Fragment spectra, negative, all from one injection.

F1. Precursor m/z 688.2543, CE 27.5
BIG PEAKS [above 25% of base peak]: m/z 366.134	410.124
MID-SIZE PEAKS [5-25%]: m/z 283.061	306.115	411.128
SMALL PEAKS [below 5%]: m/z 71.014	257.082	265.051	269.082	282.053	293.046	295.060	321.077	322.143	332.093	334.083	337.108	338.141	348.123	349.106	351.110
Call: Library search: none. Formula candidates: C33H42N3O11S- (100% of fragment height).

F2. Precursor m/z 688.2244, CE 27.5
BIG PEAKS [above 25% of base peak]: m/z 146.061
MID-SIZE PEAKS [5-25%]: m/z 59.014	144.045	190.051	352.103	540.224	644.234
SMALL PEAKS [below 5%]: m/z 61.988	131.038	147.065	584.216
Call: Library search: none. Formula candidates: C33H38NO15- (93% of fragment height). Top candidate: [M-H]- of C33H39NO15. Assuming C33H38NO15-: main product ions: 644.234 C32H38NO13-, 540.224 C29H34NO9-, 352.103 C16H18NO8-, 190.051 C10H8NO3-, 146.061 C9H8NO-, 144.045 C9H6NO-, 59.014 C2H3O2-.

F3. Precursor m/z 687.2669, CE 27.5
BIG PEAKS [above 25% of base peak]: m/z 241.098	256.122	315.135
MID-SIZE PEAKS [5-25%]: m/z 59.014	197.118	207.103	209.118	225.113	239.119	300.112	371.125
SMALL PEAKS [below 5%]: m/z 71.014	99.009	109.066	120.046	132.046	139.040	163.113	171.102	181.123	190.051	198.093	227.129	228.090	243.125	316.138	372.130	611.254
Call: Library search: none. Formula candidates: C36H39N4O10- (100% of fragment height). Low-mass fragments fit 59.014 C2H3O2-.

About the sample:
Species named by the depositors: Stemona japonica
MS platform: Q Exactive
Data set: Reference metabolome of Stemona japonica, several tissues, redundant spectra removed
